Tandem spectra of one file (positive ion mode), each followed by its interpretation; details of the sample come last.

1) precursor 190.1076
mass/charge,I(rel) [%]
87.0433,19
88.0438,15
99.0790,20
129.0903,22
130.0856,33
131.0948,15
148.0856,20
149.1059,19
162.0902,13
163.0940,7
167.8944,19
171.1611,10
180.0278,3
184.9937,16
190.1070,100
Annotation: Best ion formula, uncertain: C8H16NO4+. Observed at 9.2 min.

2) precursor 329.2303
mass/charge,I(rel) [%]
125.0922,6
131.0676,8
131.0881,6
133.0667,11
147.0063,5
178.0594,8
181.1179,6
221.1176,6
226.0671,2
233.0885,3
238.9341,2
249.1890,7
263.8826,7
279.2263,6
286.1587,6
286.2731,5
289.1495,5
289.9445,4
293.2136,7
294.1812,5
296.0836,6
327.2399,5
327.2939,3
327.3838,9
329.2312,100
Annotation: Best ion formula, uncertain: C18H33O5+. The call may need more than this one scan. Observed at 9.2 min.

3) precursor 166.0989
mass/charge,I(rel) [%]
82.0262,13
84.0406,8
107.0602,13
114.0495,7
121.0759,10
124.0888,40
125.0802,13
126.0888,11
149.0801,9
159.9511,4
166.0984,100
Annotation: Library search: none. Formula: undetermined. Mass differences fit C2H2O to 124.0888. Small ions: 121.0759 C7H9N2+, 107.0602 C6H7N2+. Observed at 9.5 min.

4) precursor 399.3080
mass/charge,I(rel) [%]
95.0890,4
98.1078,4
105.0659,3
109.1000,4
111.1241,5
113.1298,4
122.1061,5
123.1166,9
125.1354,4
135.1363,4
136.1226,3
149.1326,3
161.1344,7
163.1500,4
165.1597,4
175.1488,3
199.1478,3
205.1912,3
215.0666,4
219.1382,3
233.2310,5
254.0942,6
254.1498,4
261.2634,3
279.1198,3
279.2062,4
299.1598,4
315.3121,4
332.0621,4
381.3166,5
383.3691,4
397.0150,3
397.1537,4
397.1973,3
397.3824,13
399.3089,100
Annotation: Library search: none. Formula: undetermined. Small ions: 149.1326 C11H17+, 123.1166 C9H15+. Observed at 9.1 min.

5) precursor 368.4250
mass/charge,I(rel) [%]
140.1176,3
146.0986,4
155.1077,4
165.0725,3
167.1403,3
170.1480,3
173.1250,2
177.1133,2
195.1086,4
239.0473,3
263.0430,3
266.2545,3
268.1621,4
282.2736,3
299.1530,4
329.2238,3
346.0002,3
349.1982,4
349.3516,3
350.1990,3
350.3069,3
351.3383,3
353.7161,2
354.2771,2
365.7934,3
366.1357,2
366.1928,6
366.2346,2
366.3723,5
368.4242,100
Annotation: Best ion formula, uncertain: C25H54N+. Observed at 9.3 min.

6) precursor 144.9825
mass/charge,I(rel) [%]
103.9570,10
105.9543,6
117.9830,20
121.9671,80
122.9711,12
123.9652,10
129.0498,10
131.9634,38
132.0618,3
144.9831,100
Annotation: Reads as inorganic or metal-containing ion. Estimated probability 0.80. Observed at 9.2 min.

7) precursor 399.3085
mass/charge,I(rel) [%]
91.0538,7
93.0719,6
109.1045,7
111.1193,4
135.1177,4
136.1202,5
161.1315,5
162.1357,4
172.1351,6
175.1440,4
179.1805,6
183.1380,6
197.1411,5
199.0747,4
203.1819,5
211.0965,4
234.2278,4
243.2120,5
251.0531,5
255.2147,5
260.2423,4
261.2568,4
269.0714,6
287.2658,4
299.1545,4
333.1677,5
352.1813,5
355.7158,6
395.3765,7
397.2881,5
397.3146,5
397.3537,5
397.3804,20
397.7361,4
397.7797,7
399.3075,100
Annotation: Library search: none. Formula: undetermined. Small ions: 135.1177 C10H15+, 91.0538 C7H7+. Commonly read as 91.0538 (benzyl or tropylium), though other structures fit. Observed at 9.1 min.

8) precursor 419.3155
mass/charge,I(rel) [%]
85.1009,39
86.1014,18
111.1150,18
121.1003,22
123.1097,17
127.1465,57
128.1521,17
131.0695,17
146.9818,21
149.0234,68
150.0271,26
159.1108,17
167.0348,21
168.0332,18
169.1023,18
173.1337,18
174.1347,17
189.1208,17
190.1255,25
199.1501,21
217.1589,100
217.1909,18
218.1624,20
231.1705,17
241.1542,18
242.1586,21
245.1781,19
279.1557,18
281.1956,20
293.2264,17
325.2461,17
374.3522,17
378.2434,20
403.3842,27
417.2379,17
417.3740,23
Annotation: The ion is C26H43O4+. Much of the strong signal is not assigned to this ion. Observed at 9.0 min.

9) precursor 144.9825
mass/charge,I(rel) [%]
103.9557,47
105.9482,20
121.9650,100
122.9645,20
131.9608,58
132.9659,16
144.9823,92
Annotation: Reads as iron adduct ion (FeC3H7NO2+). Estimated probability 0.95. Observed at 9.2 min.

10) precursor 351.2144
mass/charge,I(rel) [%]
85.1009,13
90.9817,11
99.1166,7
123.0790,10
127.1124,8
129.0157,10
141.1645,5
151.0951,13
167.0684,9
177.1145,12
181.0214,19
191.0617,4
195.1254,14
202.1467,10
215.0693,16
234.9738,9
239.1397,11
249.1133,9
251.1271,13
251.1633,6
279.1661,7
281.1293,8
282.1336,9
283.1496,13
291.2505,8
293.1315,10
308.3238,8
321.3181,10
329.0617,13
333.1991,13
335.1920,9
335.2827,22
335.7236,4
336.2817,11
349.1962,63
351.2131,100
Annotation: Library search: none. Formula: undetermined. Small ions: 141.1645 C10H21+, 127.1124 C8H15O+, 99.1166 C7H15+, 85.1009 C6H13+. Observed at 9.3 min.

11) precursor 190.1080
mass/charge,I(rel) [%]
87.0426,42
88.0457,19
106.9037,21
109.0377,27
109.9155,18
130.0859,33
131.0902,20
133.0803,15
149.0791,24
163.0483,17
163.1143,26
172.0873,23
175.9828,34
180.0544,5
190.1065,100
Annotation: Best ion formula, uncertain: C8H16NO4+. Observed at 9.3 min.

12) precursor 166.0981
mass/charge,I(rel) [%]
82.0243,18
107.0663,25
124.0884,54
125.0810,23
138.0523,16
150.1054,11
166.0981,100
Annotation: Best ion formula, uncertain: C8H12N3O+. This scan alone may not settle the call. Observed at 9.2 min.

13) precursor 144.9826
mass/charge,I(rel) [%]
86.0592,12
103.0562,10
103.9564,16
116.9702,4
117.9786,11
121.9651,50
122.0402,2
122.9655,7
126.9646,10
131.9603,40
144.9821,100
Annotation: Reads as inorganic or metal-containing ion. Estimated probability 0.80. Observed at 9.1 min.

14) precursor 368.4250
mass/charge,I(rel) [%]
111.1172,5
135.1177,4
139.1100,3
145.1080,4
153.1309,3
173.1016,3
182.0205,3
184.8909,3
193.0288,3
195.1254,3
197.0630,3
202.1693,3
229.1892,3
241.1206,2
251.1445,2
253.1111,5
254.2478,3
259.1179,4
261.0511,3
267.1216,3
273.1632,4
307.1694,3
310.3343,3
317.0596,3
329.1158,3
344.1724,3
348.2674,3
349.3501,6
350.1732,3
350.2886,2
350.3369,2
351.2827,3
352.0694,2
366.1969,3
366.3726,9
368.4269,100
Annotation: Best ion formula, uncertain: C25H54N+. Observed at 9.3 min.

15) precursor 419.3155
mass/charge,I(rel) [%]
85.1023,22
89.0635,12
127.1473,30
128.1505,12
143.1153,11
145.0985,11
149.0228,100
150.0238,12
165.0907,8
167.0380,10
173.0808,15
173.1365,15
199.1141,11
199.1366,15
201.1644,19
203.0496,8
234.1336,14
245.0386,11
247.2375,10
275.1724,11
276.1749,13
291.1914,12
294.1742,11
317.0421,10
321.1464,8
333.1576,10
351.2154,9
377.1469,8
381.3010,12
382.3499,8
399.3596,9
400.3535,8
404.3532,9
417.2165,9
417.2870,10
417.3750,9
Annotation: Likely formula C26H42O4 ([M+H]+, ion C26H43O4+). Observed at 9.1 min.

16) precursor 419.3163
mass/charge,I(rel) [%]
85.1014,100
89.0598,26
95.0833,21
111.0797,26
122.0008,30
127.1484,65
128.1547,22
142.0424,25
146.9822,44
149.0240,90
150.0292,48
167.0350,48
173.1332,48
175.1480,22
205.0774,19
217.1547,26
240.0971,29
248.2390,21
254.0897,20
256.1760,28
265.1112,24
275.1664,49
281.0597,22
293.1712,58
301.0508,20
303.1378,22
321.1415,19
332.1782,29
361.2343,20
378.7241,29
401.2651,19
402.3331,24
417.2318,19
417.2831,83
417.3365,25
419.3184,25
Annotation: The ion is C26H43O4+. Much of the strong signal is not assigned to this ion. Observed at 9.1 min.

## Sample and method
Listed for the study as a whole: Homo sapiens, environmental samples
MS platform: maXis
Preparation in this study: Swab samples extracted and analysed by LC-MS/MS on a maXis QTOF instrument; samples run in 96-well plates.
This injection: material: house wall surface
Data set: Amazon skin and environmental samples
MassIVE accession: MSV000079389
